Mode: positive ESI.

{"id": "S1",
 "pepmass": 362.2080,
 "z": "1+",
 "data": [[100.076, 0.13, "C5H10NO+"], [103.054, 0.02], [114.055, 0.02], [116.071, 0.69, "C5H10NO2+"], [120.081, 0.88, "C8H10N+"], [131.049, 0.09, "C9H7O+"], [201.139, 0.12, "C13H17N2+"], [202.123, 0.08, "C13H16NO+"], [204.102, 0.02], [215.140, 0.02], [217.136, 0.01], [219.150, 0.02], [229.134, 0.02], [230.118, 0.34, "C14H16NO2+"], [247.144, 1.00, "C14H19N2O2+"], [248.129, 0.02], [263.139, 0.52, "C14H19N2O3+ (C5H9NO lost)"], [265.156, 0.01], [345.181, 0.07, "C19H25N2O4+ (NH3 lost)"], [362.208, 0.11, "precursor"]]}
Annotation: [M+H]+ of C19H27N3O4; a weak lead is Val-Phe-Pro, CC(C)C(N)C(=O)NC(Cc1ccccc1)C(=O)N1CCCC1C(=O)O or something close to it. Class: Carboxylic acids and derivatives. Estimated probability 0.52. Observed at 130 s.

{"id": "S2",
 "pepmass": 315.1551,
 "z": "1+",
 "data": [[84.081, 0.01], [86.097, 0.04], [101.024, 0.03], [102.092, 0.04], [116.071, 1.00, "C5H10NO2+"], [140.107, 0.09, "C8H14NO+"], [148.060, 0.01], [154.087, 0.02], [154.123, 0.03], [155.127, 0.02], [156.138, 0.02], [170.082, 0.03], [172.097, 0.18, "C8H14NO3+"], [182.118, 0.02], [183.122, 0.02], [200.090, 0.03], [234.150, 0.05], [248.180, 0.01], [251.181, 0.01], [269.193, 0.01]]}
Annotation: Ion formula probably C14H23N2O6+. Another ion of the same compound would help confirm this. Estimated probability 0.57. Observed at 131 s.

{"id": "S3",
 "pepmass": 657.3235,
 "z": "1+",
 "data": [[86.096, 0.03, "C5H12N+"], [110.071, 0.02, "C5H8N3+"], [136.076, 0.03, "C8H10NO+"], [235.105, 0.02], [274.153, 0.02, "C13H21N3NaO2+"], [316.164, 0.02, "C15H23N3NaO3+"], [319.326, 0.02], [348.188, 0.02], [459.224, 0.09], [477.021, 0.02], [556.275, 0.23], [595.321, 0.13, "C29H44N6NaO6+ (CH2O3 lost)"], [657.323, 1.00, "precursor"]]}
Annotation: C30H46N6NaO9+; most likely C30H46N6O9 as [M+Na]+. No structure assigned. Estimated probability 0.79. Observed at 131 s.

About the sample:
Species: Mus musculus
Mass spectrometer: Q Exactive
Material: feces
Data set: IHCair BSH mouse fecal QE
